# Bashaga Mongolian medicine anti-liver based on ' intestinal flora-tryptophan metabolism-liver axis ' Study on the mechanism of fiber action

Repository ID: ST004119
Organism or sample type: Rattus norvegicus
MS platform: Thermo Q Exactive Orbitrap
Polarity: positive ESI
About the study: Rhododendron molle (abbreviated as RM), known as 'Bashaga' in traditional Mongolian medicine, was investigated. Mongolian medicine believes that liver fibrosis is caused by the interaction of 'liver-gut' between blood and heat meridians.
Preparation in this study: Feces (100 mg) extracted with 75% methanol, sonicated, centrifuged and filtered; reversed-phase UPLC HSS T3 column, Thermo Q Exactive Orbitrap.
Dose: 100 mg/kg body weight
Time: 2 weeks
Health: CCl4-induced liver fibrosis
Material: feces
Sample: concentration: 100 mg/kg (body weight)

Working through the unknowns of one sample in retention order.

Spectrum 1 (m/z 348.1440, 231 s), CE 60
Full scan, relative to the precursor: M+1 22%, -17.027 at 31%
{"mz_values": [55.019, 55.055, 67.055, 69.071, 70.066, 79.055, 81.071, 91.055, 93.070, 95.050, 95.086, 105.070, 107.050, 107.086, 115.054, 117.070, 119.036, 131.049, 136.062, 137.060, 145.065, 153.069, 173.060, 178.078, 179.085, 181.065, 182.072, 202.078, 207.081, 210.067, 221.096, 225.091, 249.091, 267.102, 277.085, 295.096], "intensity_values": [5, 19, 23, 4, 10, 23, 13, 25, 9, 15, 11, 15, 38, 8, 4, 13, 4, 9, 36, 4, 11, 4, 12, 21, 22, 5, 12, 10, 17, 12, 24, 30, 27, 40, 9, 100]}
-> Ion formula C18H22NO6+; adduct and structure open. Confidence 0.95.
Peak assignments: 55.019 C3H3O+ | 55.055 C4H7+ | 67.055 C5H7+ | 79.055 C6H7+ | 81.071 C6H9+ | 91.055 C7H7+ | 93.070 C7H9+ | 95.050 C6H7O+ | 95.086 C7H11+ | 105.070 C8H9+ | 107.050 C7H7O+ | 107.086 C8H11+ | 115.054 C9H7+ | 117.070 C9H9+ | 131.049 C9H7O+ | 145.065 C10H9O+ | 173.060 C11H9O2+ | 178.078 C14H10+• | 179.085 C14H11+ | 181.065 C13H9O+ | 207.081 C15H11O+ | 221.096 C16H13O+ | 225.091 C15H13O2+ | 267.102 C17H15O3+ (CH7NO3 lost)

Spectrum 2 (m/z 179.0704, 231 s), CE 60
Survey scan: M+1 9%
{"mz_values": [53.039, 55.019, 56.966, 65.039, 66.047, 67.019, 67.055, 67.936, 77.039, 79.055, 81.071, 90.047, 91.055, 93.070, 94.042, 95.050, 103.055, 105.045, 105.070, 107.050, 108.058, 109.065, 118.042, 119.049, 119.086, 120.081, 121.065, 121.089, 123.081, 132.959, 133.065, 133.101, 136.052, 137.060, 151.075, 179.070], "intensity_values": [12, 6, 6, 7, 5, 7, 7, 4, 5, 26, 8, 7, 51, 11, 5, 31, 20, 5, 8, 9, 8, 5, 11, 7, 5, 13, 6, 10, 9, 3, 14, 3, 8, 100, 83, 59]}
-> Losses from the precursor: CO to 151.075, C2H2O to 137.060, CH2O2 to 133.065, C3H2O3 to 93.070. Fragments with one fitting formula: 123.081 C8H11O+, 121.065 C8H9O+, 109.065 C7H9O+, 107.050 C7H7O+, 105.070 C8H9+, 105.045 C6H5N2+, 103.055 C8H7+, 95.050 C6H7O+, 93.070 C7H9+, 91.055 C7H7+, 81.071 C6H9+, 79.055 C6H7+, 77.039 C6H5+, 67.055 C5H7+.

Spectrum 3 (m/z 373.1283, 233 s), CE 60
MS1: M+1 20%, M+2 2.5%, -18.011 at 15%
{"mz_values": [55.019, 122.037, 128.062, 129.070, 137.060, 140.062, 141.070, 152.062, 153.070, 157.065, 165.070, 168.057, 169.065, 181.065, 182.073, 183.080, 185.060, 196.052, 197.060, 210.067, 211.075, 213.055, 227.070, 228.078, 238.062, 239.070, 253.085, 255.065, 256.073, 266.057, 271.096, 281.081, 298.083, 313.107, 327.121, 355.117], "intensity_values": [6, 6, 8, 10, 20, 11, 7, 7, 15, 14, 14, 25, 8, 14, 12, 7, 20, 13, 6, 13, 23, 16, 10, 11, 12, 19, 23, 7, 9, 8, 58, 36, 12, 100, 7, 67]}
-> Ion formula C20H21O7+; adduct and structure open. Another ion of the same compound would help confirm this.

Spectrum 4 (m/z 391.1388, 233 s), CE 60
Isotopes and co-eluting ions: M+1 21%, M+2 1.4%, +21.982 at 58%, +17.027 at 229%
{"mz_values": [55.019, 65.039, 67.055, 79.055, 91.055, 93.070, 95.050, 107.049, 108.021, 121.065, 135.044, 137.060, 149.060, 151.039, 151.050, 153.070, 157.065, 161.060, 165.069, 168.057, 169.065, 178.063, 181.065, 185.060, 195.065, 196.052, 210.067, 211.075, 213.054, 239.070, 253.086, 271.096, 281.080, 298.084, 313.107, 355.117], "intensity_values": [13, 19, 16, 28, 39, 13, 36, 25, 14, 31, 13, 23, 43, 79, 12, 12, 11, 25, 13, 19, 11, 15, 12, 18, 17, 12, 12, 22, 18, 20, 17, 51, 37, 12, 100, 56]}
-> Best ion formula, uncertain: C20H23O8+. Confidence 0.69.
Peak assignments: 55.019 C3H3O+ | 65.039 C5H5+ | 67.055 C5H7+ | 79.055 C6H7+ | 91.055 C7H7+ | 93.070 C7H9+ | 95.050 C6H7O+ | 107.049 C7H7O+ | 108.021 C6H4O2+• | 121.065 C8H9O+ | 135.044 C8H7O2+ | 137.060 C8H9O2+ | 149.060 C9H9O2+ | 151.039 C8H7O3+ | 153.070 C12H9+ | 157.065 C11H9O+ | 161.060 C10H9O2+ | 168.057 C12H8O+• | 169.065 C12H9O+ | 178.063 C10H10O3+• | 181.065 C13H9O+ | 185.060 C12H9O2+ | 196.052 C13H8O2+• | 210.067 C14H10O2+• | 239.070 C15H11O3+ | 298.084 C17H14O5+•

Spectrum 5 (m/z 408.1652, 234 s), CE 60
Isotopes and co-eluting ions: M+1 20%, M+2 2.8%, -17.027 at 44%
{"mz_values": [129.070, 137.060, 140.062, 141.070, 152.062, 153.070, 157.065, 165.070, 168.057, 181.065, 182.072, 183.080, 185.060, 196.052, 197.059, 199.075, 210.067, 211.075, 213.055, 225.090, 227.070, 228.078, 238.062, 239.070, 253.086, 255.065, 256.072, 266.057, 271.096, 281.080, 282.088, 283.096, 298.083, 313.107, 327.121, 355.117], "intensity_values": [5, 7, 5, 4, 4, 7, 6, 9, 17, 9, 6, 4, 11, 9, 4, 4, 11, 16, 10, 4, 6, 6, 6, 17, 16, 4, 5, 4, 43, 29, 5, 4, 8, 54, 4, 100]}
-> C20H26NO8+; most likely C20H22O8 as [M+NH4]+. No structure assigned.

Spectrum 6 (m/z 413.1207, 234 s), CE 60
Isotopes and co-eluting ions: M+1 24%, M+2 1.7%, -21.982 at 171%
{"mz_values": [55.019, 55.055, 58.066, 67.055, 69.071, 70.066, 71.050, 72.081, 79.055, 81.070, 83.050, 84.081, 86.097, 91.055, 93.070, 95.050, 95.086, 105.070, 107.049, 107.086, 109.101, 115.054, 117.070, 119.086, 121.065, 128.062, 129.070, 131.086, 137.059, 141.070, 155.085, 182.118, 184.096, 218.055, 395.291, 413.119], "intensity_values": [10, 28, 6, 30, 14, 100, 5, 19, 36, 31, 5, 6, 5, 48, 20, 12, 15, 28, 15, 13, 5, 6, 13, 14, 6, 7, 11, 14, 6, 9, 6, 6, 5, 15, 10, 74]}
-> Fragments with one fitting formula: 131.086 C10H11+, 129.070 C10H9+, 121.065 C8H9O+, 119.086 C9H11+, 117.070 C9H9+, 115.054 C9H7+, 109.101 C8H13+, 107.086 C8H11+, 107.049 C7H7O+, 105.070 C8H9+, 95.086 C7H11+, 95.050 C6H7O+, 93.070 C7H9+, 91.055 C7H7+, 86.097 C5H12N+, 84.081 C5H10N+, 83.050 C5H7O+, 81.070 C6H9+, 79.055 C6H7+, 72.081 C4H10N+, 71.050 C4H7O+, 70.066 C4H8N+, 69.071 C5H9+.

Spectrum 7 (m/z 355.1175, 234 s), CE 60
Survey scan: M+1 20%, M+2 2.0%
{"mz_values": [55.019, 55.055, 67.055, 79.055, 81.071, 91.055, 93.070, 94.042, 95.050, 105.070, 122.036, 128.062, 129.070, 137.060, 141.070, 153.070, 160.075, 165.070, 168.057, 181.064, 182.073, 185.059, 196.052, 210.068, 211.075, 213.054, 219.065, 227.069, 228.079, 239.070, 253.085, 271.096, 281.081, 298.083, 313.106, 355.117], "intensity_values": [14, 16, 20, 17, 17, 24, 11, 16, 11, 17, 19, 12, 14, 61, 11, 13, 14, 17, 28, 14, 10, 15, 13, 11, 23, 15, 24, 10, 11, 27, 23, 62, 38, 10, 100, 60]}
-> Fragments with one fitting formula: 129.070 C10H9+, 105.070 C8H9+, 95.050 C6H7O+, 93.070 C7H9+, 91.055 C7H7+, 81.071 C6H9+, 79.055 C6H7+, 67.055 C5H7+.

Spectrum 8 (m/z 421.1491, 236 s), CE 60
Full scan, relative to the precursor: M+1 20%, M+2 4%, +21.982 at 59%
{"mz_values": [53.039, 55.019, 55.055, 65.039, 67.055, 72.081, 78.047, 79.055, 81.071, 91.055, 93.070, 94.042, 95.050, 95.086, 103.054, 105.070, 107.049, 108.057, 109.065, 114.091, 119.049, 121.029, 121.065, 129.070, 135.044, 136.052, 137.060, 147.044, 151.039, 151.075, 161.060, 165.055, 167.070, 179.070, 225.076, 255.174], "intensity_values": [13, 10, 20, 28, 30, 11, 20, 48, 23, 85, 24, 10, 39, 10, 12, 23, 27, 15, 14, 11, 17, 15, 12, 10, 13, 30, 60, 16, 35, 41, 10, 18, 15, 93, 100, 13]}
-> Best ion formula, uncertain: C21H25O9+. Confidence 0.65.
Peak assignments: 53.039 C4H5+ | 55.019 C3H3O+ | 55.055 C4H7+ | 65.039 C5H5+ | 67.055 C5H7+ | 78.047 C6H6+• | 79.055 C6H7+ | 81.071 C6H9+ | 91.055 C7H7+ | 93.070 C7H9+ | 94.042 C6H6O+• | 95.050 C6H7O+ | 95.086 C7H11+ | 103.054 C8H7+ | 105.070 C8H9+ | 107.049 C7H7O+ | 108.057 C7H8O+• | 109.065 C7H9O+ | 119.049 C8H7O+ | 121.029 C7H5O2+ | 121.065 C8H9O+ | 129.070 C10H9+ | 135.044 C8H7O2+ | 136.052 C8H8O2+• | 137.060 C8H9O2+ | 147.044 C9H7O2+ | 151.039 C8H7O3+ | 151.075 C9H11O2+ | 161.060 C10H9O2+ | 165.055 C9H9O3+ | 167.070 C9H11O3+ | 179.070 C10H11O3+

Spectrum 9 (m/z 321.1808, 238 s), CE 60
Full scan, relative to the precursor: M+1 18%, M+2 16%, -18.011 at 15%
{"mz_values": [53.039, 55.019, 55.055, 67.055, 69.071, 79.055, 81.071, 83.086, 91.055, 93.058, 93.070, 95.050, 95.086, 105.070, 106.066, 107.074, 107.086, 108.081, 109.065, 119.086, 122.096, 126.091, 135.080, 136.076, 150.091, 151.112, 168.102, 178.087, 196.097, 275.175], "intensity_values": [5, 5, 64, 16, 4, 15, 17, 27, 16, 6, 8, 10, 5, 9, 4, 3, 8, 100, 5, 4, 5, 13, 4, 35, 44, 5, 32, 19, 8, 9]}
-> Best ion formula, uncertain: C17H25N2O4+. Confidence 0.65.
Peak assignments: 53.039 C4H5+ | 55.019 C3H3O+ | 55.055 C4H7+ | 67.055 C5H7+ | 79.055 C6H7+ | 81.071 C6H9+ | 83.086 C6H11+ | 91.055 C7H7+ | 93.070 C7H9+ | 95.050 C6H7O+ | 95.086 C7H11+ | 105.070 C8H9+ | 106.066 C7H8N+ | 107.086 C8H11+ | 108.081 C7H10N+ | 109.065 C7H9O+ | 119.086 C9H11+ | 122.096 C8H12N+ | 126.091 C7H12NO+ | 136.076 C8H10NO+ | 150.091 C9H12NO+ | 151.112 C10H15O+ | 168.102 C9H14NO2+ | 178.087 C10H12NO2+ | 196.097 C10H14NO3+

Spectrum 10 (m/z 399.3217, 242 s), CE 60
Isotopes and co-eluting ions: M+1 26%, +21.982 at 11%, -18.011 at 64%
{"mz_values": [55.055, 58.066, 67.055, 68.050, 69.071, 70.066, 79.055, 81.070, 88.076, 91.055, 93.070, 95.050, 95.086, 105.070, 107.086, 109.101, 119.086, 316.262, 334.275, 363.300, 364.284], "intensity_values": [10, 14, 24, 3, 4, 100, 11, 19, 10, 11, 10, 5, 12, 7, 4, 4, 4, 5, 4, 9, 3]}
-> C22H43N2O4+; most likely C22H42N2O4 as [M+H]+. No structure assigned. Confidence 0.89.
Peak assignments: 55.055 C4H7+ | 58.066 C3H8N+ | 67.055 C5H7+ | 69.071 C5H9+ | 70.066 C4H8N+ | 79.055 C6H7+ | 81.070 C6H9+ | 88.076 C4H10NO+ | 91.055 C7H7+ | 93.070 C7H9+ | 95.050 C6H7O+ | 95.086 C7H11+ | 105.070 C8H9+ | 107.086 C8H11+ | 109.101 C8H13+ | 334.275 C21H36NO2+ (CH7NO2 lost)

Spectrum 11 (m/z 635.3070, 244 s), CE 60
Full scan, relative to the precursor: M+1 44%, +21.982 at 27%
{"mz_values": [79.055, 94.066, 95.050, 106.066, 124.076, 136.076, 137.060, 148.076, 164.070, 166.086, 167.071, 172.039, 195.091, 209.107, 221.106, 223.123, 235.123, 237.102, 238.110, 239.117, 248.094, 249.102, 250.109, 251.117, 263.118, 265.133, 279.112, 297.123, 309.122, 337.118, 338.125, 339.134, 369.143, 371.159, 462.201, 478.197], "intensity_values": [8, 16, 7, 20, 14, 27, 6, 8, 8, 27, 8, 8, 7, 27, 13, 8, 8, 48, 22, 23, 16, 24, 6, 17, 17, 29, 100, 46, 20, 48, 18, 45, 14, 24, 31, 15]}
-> Fragments with one fitting formula: 167.071 C9H11O3+, 148.076 C9H10NO+, 124.076 C7H10NO+, 106.066 C7H8N+, 95.050 C6H7O+, 94.066 C6H8N+, 79.055 C6H7+.

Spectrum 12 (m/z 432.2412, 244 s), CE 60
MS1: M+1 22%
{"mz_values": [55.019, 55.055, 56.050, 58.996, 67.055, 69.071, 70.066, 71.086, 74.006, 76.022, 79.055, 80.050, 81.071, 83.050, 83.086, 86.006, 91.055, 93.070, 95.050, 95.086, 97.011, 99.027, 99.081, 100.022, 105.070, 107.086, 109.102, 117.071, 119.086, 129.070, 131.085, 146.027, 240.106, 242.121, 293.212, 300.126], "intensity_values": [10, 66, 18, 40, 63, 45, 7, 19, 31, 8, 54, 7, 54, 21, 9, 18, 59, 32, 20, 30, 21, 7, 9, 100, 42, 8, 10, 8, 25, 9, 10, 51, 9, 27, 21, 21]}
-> Fragments with one fitting formula: 119.086 C9H11+, 117.071 C9H9+, 109.102 C8H13+, 107.086 C8H11+, 105.070 C8H9+, 99.081 C6H11O+, 95.086 C7H11+, 95.050 C6H7O+, 93.070 C7H9+, 91.055 C7H7+, 83.086 C6H11+, 83.050 C5H7O+, 81.071 C6H9+, 80.050 C5H6N+, 79.055 C6H7+, 71.086 C5H11+, 70.066 C4H8N+, 69.071 C5H9+, 67.055 C5H7+.

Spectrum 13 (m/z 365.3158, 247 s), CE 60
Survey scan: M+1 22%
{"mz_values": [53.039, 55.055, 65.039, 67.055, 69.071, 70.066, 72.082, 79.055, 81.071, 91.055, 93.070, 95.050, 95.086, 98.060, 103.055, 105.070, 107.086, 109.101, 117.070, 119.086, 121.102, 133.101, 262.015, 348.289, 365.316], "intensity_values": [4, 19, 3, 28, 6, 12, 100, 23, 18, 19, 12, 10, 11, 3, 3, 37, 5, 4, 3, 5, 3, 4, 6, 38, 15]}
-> A weak lead: FA 18:3;O amide of putrescine, C22H40N2O2, [M+H]+. Confidence 0.81.
Peak assignments: 53.039 C4H5+ | 55.055 C4H7+ | 67.055 C5H7+ | 69.071 C5H9+ | 70.066 C4H8N+ | 72.082 C4H10N+ | 79.055 C6H7+ | 81.071 C6H9+ | 91.055 C7H7+ | 93.070 C7H9+ | 95.050 C6H7O+ | 95.086 C7H11+ | 105.070 C8H9+ | 107.086 C8H11+ | 119.086 C9H11+ | 133.101 C10H13+ | 365.316 precursor

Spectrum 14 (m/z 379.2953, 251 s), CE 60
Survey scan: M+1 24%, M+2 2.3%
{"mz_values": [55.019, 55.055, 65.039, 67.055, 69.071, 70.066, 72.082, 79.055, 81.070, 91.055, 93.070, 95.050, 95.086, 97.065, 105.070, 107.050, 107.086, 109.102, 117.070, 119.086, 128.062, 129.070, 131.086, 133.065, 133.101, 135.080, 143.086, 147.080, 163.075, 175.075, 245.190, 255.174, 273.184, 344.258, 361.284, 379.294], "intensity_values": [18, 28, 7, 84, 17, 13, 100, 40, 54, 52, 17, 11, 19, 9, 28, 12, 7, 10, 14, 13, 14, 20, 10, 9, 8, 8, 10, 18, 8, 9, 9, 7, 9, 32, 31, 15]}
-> Best ion formula, uncertain: C22H39N2O3+. A better scan would help confirm this. Confidence 0.76.
Peak assignments: 55.019 C3H3O+ | 55.055 C4H7+ | 65.039 C5H5+ | 67.055 C5H7+ | 69.071 C5H9+ | 70.066 C4H8N+ | 72.082 C4H10N+ | 79.055 C6H7+ | 81.070 C6H9+ | 91.055 C7H7+ | 93.070 C7H9+ | 95.050 C6H7O+ | 95.086 C7H11+ | 97.065 C6H9O+ | 105.070 C8H9+ | 107.050 C7H7O+ | 107.086 C8H11+ | 109.102 C8H13+ | 117.070 C9H9+ | 119.086 C9H11+ | 128.062 C10H8+• | 129.070 C10H9+ | 131.086 C10H11+ | 133.065 C9H9O+ | 133.101 C10H13+ | 135.080 C9H11O+ | 143.086 C11H11+ | 147.080 C10H11O+ | 163.075 C10H11O2+ | 175.075 C11H11O2+ | 379.294 precursor

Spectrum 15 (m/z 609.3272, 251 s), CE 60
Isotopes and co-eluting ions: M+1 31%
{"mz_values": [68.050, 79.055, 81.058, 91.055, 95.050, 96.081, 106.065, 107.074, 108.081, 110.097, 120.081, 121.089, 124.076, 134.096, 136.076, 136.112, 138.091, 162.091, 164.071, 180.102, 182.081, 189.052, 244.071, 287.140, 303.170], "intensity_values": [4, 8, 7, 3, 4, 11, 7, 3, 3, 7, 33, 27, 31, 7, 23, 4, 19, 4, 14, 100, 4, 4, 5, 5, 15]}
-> Best ion formula, uncertain: C33H45N4O7+. This spectrum alone may not be enough to confirm it. Confidence 0.56.
Peak assignments: 68.050 C4H6N+ | 79.055 C6H7+ | 95.050 C6H7O+ | 96.081 C6H10N+ | 106.065 C7H8N+ | 110.097 C7H12N+ | 120.081 C8H10N+ | 121.089 C8H11N+• | 124.076 C7H10NO+ | 134.096 C9H12N+ | 136.076 C8H10NO+ | 138.091 C8H12NO+ | 162.091 C10H12NO+ | 164.071 C9H10NO2+ | 180.102 C10H14NO2+ | 182.081 C9H12NO3+ | 189.052 C6H9N2O5+ | 287.140 C16H19N2O3+

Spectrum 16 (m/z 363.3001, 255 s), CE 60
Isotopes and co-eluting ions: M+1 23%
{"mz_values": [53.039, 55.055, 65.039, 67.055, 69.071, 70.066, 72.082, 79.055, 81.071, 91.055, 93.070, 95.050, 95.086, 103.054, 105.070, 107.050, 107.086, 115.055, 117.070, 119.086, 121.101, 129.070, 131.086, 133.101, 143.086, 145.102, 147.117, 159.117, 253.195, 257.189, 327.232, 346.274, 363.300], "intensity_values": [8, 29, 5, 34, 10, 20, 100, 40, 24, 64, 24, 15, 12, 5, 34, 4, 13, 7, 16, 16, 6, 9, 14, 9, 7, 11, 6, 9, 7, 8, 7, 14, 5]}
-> Best ion formula, uncertain: C22H39N2O2+. A better scan would help confirm this. Confidence 0.72.
Peak assignments: 53.039 C4H5+ | 55.055 C4H7+ | 65.039 C5H5+ | 67.055 C5H7+ | 69.071 C5H9+ | 70.066 C4H8N+ | 72.082 C4H10N+ | 79.055 C6H7+ | 81.071 C6H9+ | 91.055 C7H7+ | 93.070 C7H9+ | 95.050 C6H7O+ | 95.086 C7H11+ | 103.054 C8H7+ | 105.070 C8H9+ | 107.050 C7H7O+ | 107.086 C8H11+ | 115.055 C9H7+ | 117.070 C9H9+ | 119.086 C9H11+ | 121.101 C9H13+ | 129.070 C10H9+ | 131.086 C10H11+ | 133.101 C10H13+ | 143.086 C11H11+ | 145.102 C11H13+ | 147.117 C11H15+ | 159.117 C12H15+ | 363.300 precursor
